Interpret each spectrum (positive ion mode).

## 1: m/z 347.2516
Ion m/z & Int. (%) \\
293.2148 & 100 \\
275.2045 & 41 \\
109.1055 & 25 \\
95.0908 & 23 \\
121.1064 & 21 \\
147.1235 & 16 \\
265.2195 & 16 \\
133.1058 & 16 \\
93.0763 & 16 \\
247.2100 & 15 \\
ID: Low-mass fragments fit 147.1235 C5H15N4O+. No formula scored well. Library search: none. Eluted at 4.8 min.

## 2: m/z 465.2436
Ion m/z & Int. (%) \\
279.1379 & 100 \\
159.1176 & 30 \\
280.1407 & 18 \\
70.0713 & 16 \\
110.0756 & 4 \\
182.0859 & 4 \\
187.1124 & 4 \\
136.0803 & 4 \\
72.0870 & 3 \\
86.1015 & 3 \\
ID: Tentative formulas, best first: C24H37N2O5S+ 0.09. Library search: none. Eluted at 3.1 min.

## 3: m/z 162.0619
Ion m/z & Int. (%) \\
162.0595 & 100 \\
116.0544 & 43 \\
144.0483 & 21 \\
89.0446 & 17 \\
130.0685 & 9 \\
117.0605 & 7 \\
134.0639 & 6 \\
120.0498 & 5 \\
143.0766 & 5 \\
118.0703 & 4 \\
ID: Likely formula C6H11NO2S ([M+H]+, ion C6H12NO2S+). Estimated probability 0.89. Eluted at 3.5 min.
Peak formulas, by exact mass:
- 162.0595 C6H12NO2S+ precursor
- 144.0483 C6H10NOS+ (loss of H2O)
- 134.0639 C5H12NOS+ (loss of CO)
- 120.0498 C4H10NOS+ (loss of C2H2O)
- 118.0703 C5H12NS+ (loss of CO2)
- 116.0544 C5H10NS+ (loss of CH2O2)

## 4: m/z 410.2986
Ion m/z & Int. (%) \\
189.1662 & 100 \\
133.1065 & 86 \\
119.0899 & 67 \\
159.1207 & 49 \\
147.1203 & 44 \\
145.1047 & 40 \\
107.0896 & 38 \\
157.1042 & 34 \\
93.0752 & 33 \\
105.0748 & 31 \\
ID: No formula scored well. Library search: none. Eluted at 5.8 min.

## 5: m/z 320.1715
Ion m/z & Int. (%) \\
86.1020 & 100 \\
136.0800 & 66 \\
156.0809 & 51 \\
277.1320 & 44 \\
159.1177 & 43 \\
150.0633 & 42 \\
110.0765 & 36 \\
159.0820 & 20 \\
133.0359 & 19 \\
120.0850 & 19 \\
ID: Ion formula probably C15H22N5O3+. The call may need more than this one scan. Much of the strong signal is not assigned to this ion. Eluted at 3.0 min.

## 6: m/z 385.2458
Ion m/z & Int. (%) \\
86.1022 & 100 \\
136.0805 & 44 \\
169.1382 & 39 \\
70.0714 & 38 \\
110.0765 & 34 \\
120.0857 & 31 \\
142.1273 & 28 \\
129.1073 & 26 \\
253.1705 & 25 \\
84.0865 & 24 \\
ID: Ion formula probably C18H33N4O5+. This scan alone may not settle the call. Much of the strong signal is not assigned to this ion. Eluted at 3.4 min.

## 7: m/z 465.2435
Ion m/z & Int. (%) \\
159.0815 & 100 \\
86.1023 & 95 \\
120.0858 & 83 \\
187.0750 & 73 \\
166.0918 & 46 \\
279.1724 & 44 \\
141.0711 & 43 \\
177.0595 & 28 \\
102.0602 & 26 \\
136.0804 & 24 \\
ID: Low-mass fragments fit 141.0711 C11H9+. No formula scored well. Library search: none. Eluted at 3.7 min.

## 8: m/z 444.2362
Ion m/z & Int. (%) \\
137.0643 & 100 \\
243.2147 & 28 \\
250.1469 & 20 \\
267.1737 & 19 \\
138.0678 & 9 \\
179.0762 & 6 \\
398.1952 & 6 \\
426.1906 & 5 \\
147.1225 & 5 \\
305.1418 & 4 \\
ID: Ion formula probably C20H34N3O8+. The call may need more than this one scan. Eluted at 4.7 min.

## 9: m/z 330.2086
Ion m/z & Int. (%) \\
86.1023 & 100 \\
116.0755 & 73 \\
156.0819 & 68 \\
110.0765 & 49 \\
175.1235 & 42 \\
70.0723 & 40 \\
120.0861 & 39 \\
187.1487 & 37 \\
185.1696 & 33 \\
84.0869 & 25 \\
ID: Low-mass fragments fit 156.0819 C11H10N+. No formula scored well. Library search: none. Eluted at 3.0 min.

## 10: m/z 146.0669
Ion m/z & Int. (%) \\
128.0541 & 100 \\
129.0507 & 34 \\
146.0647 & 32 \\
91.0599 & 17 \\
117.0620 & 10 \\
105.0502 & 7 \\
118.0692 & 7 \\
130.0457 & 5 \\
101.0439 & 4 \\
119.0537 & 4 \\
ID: Likely formula C6H11NOS ([M+H]+, ion C6H12NOS+). Estimated probability 0.88. Eluted at 3.2 min.
Peak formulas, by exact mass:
- 146.0647 C6H12NOS+ precursor
- 128.0541 C6H10NS+ (loss of H2O)
- 118.0692 C5H12NS+ (loss of CO)

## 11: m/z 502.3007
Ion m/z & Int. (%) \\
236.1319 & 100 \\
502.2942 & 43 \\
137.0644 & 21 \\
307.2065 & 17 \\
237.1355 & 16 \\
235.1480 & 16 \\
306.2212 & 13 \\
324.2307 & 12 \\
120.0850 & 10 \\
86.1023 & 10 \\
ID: Tentative formulas, best first: C29H44NO4S+ 0.39. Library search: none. Eluted at 3.6 min.

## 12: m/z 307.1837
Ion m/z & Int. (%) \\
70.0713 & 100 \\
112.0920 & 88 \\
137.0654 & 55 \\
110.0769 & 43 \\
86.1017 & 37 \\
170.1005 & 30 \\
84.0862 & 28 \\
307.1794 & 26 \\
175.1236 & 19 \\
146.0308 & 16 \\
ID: No formula scored well. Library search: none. Eluted at 3.0 min.

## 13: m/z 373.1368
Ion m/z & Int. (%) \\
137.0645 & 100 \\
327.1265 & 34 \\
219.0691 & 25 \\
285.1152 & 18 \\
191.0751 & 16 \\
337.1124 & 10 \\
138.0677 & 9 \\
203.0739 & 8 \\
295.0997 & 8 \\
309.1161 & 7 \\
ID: Reads as calcium adduct ion (CaC12H29O10+). Estimated probability 0.51. Eluted at 4.1 min.

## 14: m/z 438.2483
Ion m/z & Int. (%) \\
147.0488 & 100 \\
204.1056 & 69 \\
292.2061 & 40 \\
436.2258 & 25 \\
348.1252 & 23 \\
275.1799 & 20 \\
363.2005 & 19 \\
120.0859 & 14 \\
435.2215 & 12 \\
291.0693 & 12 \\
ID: Tentative formulas, best first: C27H36NO2S+ 0.17. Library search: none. Eluted at 3.7 min.

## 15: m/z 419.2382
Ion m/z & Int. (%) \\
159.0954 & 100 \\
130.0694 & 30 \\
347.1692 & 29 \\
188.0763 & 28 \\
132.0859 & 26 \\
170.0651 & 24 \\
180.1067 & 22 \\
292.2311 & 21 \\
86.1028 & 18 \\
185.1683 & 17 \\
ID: Tentative formulas, best first: C23H35N2O3S+ 0.17. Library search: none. Eluted at 3.9 min.

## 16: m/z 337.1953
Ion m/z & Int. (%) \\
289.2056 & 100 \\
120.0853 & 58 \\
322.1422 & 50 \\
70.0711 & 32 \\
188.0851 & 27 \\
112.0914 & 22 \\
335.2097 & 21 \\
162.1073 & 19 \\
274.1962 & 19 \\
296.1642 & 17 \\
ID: Reads as calcium adduct ion (CaC14H35NO3S+). Estimated probability 0.59. Eluted at 3.1 min.

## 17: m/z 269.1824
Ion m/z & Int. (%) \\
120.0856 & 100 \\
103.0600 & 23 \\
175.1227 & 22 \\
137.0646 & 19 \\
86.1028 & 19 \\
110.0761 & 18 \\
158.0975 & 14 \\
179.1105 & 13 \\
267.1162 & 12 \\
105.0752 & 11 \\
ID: No formula scored well. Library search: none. Eluted at 3.2 min.

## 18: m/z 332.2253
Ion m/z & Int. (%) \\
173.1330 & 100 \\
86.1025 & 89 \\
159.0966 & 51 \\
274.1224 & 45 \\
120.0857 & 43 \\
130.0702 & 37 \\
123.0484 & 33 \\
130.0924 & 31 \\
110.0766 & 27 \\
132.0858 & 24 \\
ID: Ion formula probably C20H30NO3+. The call may need more than this one scan. Much of the strong signal is not assigned to this ion. Eluted at 3.4 min.

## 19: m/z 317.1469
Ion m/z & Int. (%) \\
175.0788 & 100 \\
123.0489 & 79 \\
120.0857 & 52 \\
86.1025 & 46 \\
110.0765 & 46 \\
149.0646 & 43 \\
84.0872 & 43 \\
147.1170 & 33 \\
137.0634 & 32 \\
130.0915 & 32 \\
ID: Ion formula probably C15H22N2NaO4+. Another ion of the same compound would help confirm this. Much of the strong signal is not assigned to this ion. Eluted at 3.2 min.

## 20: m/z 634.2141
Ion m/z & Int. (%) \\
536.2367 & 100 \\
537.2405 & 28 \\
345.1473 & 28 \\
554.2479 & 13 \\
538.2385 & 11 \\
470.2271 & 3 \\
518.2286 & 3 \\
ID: Neutral losses: HPO3 to 554.2479, H3PO4 to 536.2367. Tentative formulas, best first: C23H41NO17P+ 0.11. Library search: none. Eluted at 4.3 min.

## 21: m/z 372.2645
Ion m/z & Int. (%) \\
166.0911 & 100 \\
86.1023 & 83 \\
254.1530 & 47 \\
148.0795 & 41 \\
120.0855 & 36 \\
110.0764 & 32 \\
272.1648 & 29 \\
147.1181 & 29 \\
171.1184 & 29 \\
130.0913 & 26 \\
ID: Low-mass fragments fit 171.1184 C13H15+, 147.1181 C11H15+. No formula scored well. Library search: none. Eluted at 3.7 min.

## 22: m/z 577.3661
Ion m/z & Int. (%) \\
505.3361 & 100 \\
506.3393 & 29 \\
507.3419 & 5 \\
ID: Tentative formulas, best first: C33H54O6P+ 0.13. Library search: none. Eluted at 5.5 min.

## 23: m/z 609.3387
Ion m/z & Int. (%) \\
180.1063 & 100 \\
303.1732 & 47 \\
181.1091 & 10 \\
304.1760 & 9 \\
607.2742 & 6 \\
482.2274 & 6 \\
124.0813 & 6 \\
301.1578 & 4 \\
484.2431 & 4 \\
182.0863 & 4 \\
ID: Likely formula C33H44N4O7 ([M+H]+, ion C33H45N4O7+). Eluted at 4.8 min.

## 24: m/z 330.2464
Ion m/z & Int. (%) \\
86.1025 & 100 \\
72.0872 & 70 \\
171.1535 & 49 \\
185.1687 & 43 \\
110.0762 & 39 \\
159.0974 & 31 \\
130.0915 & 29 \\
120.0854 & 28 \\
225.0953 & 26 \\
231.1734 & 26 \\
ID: No formula scored well. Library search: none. Eluted at 3.3 min.

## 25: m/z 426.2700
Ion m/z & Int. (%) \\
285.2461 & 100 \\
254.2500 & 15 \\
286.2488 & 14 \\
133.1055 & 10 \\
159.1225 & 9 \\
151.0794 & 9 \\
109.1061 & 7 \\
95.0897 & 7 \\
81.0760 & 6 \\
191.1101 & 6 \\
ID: Ion formula probably C26H36NO4+. This scan alone may not settle the call. Eluted at 6.1 min.

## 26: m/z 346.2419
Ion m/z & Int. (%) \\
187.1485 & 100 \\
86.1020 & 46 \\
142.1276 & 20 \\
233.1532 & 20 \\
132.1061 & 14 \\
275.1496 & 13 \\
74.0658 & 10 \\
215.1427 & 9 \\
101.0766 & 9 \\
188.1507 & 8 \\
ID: Ion formula probably C21H32NO3+. This scan alone may not settle the call. Estimated probability 0.59. Eluted at 3.5 min.
Peak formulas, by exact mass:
- 233.1532 C15H21O2+
- 215.1427 C15H19O+
- 187.1485 C14H19+

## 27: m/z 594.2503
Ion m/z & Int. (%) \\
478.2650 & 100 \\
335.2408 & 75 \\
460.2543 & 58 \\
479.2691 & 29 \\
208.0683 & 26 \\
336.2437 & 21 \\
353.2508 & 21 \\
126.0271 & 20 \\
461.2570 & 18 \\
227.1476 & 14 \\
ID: Likely formula C26H43NO10S2 ([M+H]+, ion C26H44NO10S2+). Estimated probability 0.86. Eluted at 4.1 min.
Peak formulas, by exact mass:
- 227.1476 C13H23OS+
Ranked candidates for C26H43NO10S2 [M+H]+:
- CC(CCC(=O)NCCS(=O)(=O)O)C1CCC2C3C(=O)CC4CC(OS(=O)(=O)O)CCC4(C)C3CC(O)C12C (in silico) 0.04
- CC(CCC(=O)NCCS(=O)(=O)O)C1CCC2C3C(OS(=O)(=O)O)CC4CC(=O)CCC4(C)C3CC(O)C12C (in silico) 0.03
- CC(CCC(=O)NCCS(=O)(=O)O)C1CCC2C3C(O)CC4CC(=O)CCC4(C)C3CC(OS(=O)(=O)O)C12C (in silico) 0.03
- not listed 0.90

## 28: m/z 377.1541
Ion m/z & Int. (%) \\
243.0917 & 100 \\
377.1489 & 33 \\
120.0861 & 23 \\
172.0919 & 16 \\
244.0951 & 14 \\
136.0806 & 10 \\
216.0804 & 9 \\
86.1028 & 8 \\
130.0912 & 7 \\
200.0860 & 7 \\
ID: Tentative formulas, best first: C19H25N2O4S+ 0.26. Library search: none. Eluted at 3.3 min.

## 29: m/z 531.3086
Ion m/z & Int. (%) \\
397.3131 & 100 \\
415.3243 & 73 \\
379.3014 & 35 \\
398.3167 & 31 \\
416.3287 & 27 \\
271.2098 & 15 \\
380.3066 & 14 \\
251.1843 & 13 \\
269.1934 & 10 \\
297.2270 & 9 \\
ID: Ion formula probably C27H48O8P+. This scan alone may not settle the call. Eluted at 4.8 min.

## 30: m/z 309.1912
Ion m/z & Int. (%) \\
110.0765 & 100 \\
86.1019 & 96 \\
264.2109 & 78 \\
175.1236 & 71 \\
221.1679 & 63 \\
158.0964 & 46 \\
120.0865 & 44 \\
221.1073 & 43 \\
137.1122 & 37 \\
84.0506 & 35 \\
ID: Ion formula probably C15H25N4O3+. This scan alone may not settle the call. Much of the strong signal is not assigned to this ion. Eluted at 3.0 min.

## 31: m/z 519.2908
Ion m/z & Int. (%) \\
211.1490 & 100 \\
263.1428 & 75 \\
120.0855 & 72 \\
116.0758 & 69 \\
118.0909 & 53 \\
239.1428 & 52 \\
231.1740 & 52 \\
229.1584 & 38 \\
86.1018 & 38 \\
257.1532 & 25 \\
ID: No formula scored well. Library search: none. Eluted at 3.7 min.

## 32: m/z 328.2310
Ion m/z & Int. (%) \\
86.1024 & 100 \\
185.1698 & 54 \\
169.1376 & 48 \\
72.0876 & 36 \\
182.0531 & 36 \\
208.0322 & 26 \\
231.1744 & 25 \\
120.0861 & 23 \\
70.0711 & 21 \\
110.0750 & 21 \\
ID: No formula scored well. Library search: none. Eluted at 3.2 min.

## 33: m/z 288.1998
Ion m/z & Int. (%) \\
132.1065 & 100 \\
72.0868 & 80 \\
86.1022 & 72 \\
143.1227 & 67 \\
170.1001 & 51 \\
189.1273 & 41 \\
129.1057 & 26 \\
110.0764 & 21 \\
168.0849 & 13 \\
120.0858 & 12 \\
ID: Ion formula probably C18H26NO2+. Possibly formed in the source. Much of the strong signal is not assigned to this ion. Eluted at 3.1 min.

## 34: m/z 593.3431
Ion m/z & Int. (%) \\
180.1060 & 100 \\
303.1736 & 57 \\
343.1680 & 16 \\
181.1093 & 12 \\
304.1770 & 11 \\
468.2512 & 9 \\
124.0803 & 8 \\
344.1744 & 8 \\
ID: Composition C33H45N4O6+; not identified further. Eluted at 5.6 min.

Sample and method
Source: Mus musculus
Acquired on: impact
Sample: material: feces; infection phase: post; health: Chagas disease (infected); extract: 50% methanol; treatment: Trypanosoma cruzi infection (CL+Luc); method: LC-MS C18 positive ESI, maXis Impact; latitude and longitude as deposited: 32.84 N, 117.26 W; time: day 7 post-infection
